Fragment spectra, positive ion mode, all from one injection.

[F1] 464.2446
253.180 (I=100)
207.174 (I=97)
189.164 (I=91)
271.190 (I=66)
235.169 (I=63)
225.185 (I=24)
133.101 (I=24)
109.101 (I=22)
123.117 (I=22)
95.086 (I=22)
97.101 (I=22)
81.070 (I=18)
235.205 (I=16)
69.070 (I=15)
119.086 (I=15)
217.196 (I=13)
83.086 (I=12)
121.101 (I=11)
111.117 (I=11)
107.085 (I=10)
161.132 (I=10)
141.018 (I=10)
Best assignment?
Tentative formulas, best first: C28H34NO5+, score 0.26. By mass alone: 161.132 C12H17+, 133.101 C10H13+, 123.117 C9H15+, 121.101 C9H13+, 119.086 C9H11+, 111.117 C8H15+, 109.101 C8H13+, 107.085 C8H11+, 97.101 C7H13+, 95.086 C7H11+, 83.086 C6H11+, 81.070 C6H9+, 69.070 C5H9+. Retention time: 4.1 min.

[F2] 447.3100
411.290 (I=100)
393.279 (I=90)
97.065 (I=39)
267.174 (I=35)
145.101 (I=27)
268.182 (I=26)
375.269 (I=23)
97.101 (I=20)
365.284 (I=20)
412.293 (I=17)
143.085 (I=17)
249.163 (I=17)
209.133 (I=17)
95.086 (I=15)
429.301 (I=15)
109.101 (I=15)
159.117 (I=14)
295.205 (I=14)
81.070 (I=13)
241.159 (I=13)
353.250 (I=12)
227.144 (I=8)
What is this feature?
Likely formula C27H42O5 ([M+H]+, ion C27H43O5+). Class: Steroids and steroid derivatives. Retention time: 4.7 min.
Chance of each structure for C27H42O5 [M+H]+: 7alpha,12alpha-dihydroxy-3-oxocholest-4-en-27-oic acid, CC(CCCC(C)C1CCC2C3C(O)CC4=CC(=O)CCC4(C)C3CC(O)C12C)C(=O)O: 0.35; CC(CCC(O)C(C)C(=O)O)C1CCC2C3C(O)CC4=CC(=O)CCC4(C)C3CCC12C: 0.07; something else: 0.58
Annotated peaks: m/z 429.301 C27H41O4+ (H2O lost); m/z 411.290 C27H39O3+ (2 H2O lost); m/z 393.279 C27H37O2+ (3 H2O lost); m/z 375.269 C27H35O+ (H8O4 lost); m/z 365.284 C26H37O+ (CH6O4 lost); m/z 353.250 C24H33O2+ (C3H10O3 lost); m/z 268.182 C19H24O+•; m/z 241.159 C17H21O+; m/z 227.144 C16H19O+; m/z 209.133 C16H17+; m/z 159.117 C12H15+; m/z 145.101 C11H13+; m/z 143.085 C11H11+; m/z 109.101 C8H13+; m/z 97.101 C7H13+; m/z 97.065 C6H9O+; m/z 95.086 C7H11+; m/z 81.070 C6H9+

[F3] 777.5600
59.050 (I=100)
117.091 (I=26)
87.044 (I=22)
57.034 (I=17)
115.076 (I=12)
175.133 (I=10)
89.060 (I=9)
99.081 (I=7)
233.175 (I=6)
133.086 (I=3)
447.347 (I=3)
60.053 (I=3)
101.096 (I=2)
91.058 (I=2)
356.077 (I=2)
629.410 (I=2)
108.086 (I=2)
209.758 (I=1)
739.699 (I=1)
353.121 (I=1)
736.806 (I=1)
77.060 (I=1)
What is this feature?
By mass alone: 115.076 C6H11O2+, 89.060 C4H9O2+, 87.044 C4H7O2+, 59.050 C3H7O+, 57.034 C3H5O+. Retention time: 6.4 min.

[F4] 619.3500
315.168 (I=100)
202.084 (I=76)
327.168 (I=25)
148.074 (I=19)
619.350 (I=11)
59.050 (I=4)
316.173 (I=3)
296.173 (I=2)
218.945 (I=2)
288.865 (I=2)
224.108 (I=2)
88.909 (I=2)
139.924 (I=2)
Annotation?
[M+Na]+ of C33H48N4O6, probably Stercobilinogen, CCC1C(=O)NC(Cc2[nH]c(Cc3[nH]c(CC4NC(=O)C(C)C4CC)c(C)c3CCC(=O)O)c(CCC(=O)O)c2C)C1C. Retention time: 4.5 min.
Chance of each structure for C33H48N4O6 [M+Na]+: Stercobilinogen, CCC1C(=O)NC(Cc2[nH]c(Cc3[nH]c(CC4NC(=O)C(C)C4CC)c(C)c3CCC(=O)O)c(CCC(=O)O)c2C)C1C: 0.77; something else: 0.23
Annotated peaks: m/z 619.350 C33H48N4NaO6+ (precursor); m/z 202.084 C10H13NNaO2+; m/z 148.074 C7H11NNaO+

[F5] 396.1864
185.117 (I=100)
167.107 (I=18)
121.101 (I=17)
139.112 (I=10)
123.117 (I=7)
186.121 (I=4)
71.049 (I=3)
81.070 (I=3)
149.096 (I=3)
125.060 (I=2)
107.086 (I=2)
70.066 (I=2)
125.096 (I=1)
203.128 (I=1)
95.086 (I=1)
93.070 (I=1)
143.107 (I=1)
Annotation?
Likely formula C16H26O10 ([M+NH4]+, ion C16H30NO10+). Retention time: 1.9 min.
Annotated peaks: m/z 185.117 C10H17O3+; m/z 167.107 C10H15O2+; m/z 139.112 C9H15O+; m/z 123.117 C9H15+; m/z 121.101 C9H13+

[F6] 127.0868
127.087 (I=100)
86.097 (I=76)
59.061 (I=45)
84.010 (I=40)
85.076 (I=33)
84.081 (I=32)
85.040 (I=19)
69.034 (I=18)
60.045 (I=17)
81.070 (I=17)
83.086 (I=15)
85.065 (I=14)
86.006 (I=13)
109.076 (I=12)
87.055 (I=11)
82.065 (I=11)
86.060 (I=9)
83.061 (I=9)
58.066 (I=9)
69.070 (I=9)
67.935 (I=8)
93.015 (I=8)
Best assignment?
Composition C6H11N2O+; not identified further. Retention time: 7.7 min.
Annotated peaks: m/z 127.087 C6H11N2O+ (precursor); m/z 109.076 C6H9N2+ (H2O lost); m/z 87.055 C3H7N2O+ (C3H4 lost); m/z 86.060 C4H8NO+ (C2H3N lost); m/z 85.076 C4H9N2+ (C2H2O lost); m/z 85.065 C5H9O+ (CH2N2 lost); m/z 85.040 C3H5N2O+ (C3H6 lost); m/z 84.081 C5H10N+ (HNCO lost); m/z 83.061 C4H7N2+ (C2H4O lost); m/z 82.065 C5H8N+ (CH3NO lost); m/z 69.070 C5H9+ (CH2N2O lost); m/z 69.034 C4H5O+ (C2H6N2 lost); m/z 60.045 C2H6NO+ (C4H5N lost); m/z 59.061 C2H7N2+ (C4H4O lost); m/z 58.066 C3H8N+ (C3H3NO lost)

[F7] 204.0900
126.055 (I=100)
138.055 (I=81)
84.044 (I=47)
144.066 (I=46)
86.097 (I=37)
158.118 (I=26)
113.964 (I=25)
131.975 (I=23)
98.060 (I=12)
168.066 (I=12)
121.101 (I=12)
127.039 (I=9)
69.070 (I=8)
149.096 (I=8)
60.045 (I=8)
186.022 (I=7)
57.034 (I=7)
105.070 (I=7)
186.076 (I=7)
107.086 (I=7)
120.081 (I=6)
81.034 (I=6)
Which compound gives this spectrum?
By mass alone: 86.097 C5H12N+, 84.044 C4H6NO+, 81.034 C5H5O+, 69.070 C5H9+, 60.045 C2H6NO+, 57.034 C3H5O+. Often a marker: 86.097 (leucine or isoleucine immonium), 84.044 (glutamate or glutamine fragment); isomers are possible. Retention time: 8.6 min.

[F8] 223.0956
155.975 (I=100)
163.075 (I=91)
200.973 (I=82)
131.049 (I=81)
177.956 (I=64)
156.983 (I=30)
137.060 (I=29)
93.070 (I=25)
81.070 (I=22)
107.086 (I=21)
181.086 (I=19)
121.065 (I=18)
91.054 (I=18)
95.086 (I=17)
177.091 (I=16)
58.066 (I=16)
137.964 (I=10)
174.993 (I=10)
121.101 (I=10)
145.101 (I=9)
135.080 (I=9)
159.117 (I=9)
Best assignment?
Likely formula C12H14O4 ([M+H]+, ion C12H15O4+). Retention time: 9.0 min.
Annotated peaks: m/z 181.086 C10H13O3+ (C2H2O lost); m/z 177.091 C11H13O2+ (CH2O2 lost); m/z 163.075 C10H11O2+ (C2H4O2 lost); m/z 145.101 C11H13+ (CH2O4 lost); m/z 137.060 C8H9O2+ (C4H6O2 lost); m/z 135.080 C9H11O+ (C3H4O3 lost); m/z 131.049 C9H7O+ (C3H8O3 lost); m/z 121.101 C9H13+ (C3H2O4 lost); m/z 121.065 C8H9O+ (C4H6O3 lost); m/z 107.086 C8H11+ (C4H4O4 lost); m/z 95.086 C7H11+ (C5H4O4 lost); m/z 93.070 C7H9+ (C5H6O4 lost); m/z 91.054 C7H7+ (C5H8O4 lost); m/z 81.070 C6H9+ (C6H6O4 lost)

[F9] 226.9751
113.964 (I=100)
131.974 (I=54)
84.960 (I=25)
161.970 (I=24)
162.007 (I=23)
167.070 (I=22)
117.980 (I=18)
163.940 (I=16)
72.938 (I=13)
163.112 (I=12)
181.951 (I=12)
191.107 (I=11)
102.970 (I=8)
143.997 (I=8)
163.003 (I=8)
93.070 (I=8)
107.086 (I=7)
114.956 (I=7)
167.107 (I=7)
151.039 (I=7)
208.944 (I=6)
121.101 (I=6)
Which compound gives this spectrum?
Reads as iron adduct ion (FeC7H6N3ONa+). Retention time: 8.1 min.

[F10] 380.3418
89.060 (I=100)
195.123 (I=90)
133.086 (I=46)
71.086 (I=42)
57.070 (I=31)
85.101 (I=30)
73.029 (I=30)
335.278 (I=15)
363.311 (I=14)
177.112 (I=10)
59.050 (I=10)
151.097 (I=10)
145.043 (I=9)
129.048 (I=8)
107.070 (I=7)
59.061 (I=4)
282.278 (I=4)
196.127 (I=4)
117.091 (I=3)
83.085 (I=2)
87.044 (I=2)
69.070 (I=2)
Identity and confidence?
By mass alone: 107.070 C4H11O3+, 89.060 C4H9O2+, 85.101 C6H13+, 73.029 C3H5O2+, 71.086 C5H11+, 59.050 C3H7O+, 57.070 C4H9+. Often a marker: 89.060 (polyethylene glycol unit); isomers are possible. Retention time: 5.5 min.

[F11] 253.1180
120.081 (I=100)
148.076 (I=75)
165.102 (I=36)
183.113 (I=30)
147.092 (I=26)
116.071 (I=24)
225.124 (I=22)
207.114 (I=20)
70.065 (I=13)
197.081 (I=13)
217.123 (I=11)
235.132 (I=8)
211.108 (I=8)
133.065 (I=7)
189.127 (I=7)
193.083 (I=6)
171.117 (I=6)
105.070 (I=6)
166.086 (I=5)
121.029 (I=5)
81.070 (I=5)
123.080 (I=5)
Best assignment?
Likely formula C12H16N2O4 ([M+H]+, ion C12H17N2O4+). Class: Carboxylic acids and derivatives. Retention time: 2.3 min.
Chance of each structure for C12H16N2O4 [M+H]+: CC(=O)NC(CCCn1cccc1C=O)C(=O)O (in silico): 0.17; something else: 0.83
Annotated peaks: m/z 225.124 C11H17N2O3+ (CO lost); m/z 211.108 C10H15N2O3+ (C2H2O lost); m/z 207.114 C11H15N2O2+ (CH2O2 lost); m/z 197.081 C10H13O4+ (C2H4N2 lost); m/z 183.113 C9H15N2O2+ (C3H2O2 lost); m/z 166.086 C9H12NO2+ (C3H5NO2 lost); m/z 165.102 C9H13N2O+ (C3H4O3 lost); m/z 148.076 C9H10NO+ (C3H7NO3 lost); m/z 147.092 C9H11N2+ (C3H6O4 lost); m/z 133.065 C9H9O+ (C3H8N2O3 lost); m/z 123.080 C8H11O+ (C4H6N2O3 lost); m/z 121.029 C7H5O2+ (C5H12N2O2 lost); m/z 120.081 C8H10N+ (C4H7NO4 lost); m/z 116.071 C5H10NO2+ (C7H7NO2 lost); m/z 105.070 C8H9+ (C4H8N2O4 lost); m/z 81.070 C6H9+ (C6H8N2O4 lost); m/z 70.065 C4H8N+ (C8H9NO4 lost)

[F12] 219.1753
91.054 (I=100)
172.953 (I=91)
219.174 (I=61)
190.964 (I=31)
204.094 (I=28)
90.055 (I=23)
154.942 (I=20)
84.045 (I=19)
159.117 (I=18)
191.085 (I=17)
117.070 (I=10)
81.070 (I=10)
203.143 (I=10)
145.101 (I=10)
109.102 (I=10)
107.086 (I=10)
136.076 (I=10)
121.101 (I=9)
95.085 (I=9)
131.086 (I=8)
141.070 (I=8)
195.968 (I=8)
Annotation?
Composition C15H23O+; not identified further. Retention time: 4.8 min.

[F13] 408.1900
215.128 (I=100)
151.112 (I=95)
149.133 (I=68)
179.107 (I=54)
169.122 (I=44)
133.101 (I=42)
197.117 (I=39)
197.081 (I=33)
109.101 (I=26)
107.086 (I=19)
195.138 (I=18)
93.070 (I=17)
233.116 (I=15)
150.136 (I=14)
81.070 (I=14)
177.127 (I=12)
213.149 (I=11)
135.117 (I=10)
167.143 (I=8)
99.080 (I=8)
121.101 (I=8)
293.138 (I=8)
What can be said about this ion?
By mass alone: 149.133 C11H17+, 135.117 C10H15+, 133.101 C10H13+, 121.101 C9H13+, 109.101 C8H13+, 107.086 C8H11+, 93.070 C7H9+, 81.070 C6H9+. Retention time: 2.8 min.

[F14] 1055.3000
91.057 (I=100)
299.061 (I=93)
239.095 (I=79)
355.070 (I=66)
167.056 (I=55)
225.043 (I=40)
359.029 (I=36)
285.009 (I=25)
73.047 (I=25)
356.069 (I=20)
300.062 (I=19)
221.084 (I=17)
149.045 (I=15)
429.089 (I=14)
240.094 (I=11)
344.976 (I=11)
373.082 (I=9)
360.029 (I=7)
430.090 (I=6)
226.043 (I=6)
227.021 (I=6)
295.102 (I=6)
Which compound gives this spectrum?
Likely siloxane background ion. Retention time: 7.6 min.

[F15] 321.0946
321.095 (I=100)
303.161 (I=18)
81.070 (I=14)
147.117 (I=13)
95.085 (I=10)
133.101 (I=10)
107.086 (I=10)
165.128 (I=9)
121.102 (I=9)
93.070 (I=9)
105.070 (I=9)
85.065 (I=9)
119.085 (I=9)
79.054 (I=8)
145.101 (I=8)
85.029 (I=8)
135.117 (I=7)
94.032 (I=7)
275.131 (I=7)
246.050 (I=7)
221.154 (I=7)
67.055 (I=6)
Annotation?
Best ion formula, uncertain: C14H18NaO7+. Retention time: 2.4 min.
Annotated peaks: m/z 321.095 C14H18NaO7+ (precursor); m/z 246.050 C11H11NaO5+•; m/z 165.128 C11H17O+ (C3HNaO6 lost); m/z 147.117 C11H15+ (C3H3NaO7 lost); m/z 145.101 C11H13+ (C3H5NaO7 lost); m/z 135.117 C10H15+ (C4H3NaO7 lost); m/z 133.101 C10H13+ (C4H5NaO7 lost); m/z 121.102 C9H13+ (C5H5NaO7 lost); m/z 119.085 C9H11+; m/z 107.086 C8H11+; m/z 105.070 C8H9+; m/z 95.085 C7H11+; m/z 93.070 C7H9+; m/z 85.065 C5H9O+; m/z 85.029 C4H5O2+; m/z 81.070 C6H9+; m/z 79.054 C6H7+; m/z 67.055 C5H7+

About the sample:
Organism or sample type: Homo sapiens
Instrument: Q Exactive
Sample: material: urine; extract: methanol; clinical group: healthy; method: C18 positive ESI, Q Exactive
Title: Amerindians UrbanizationGradient
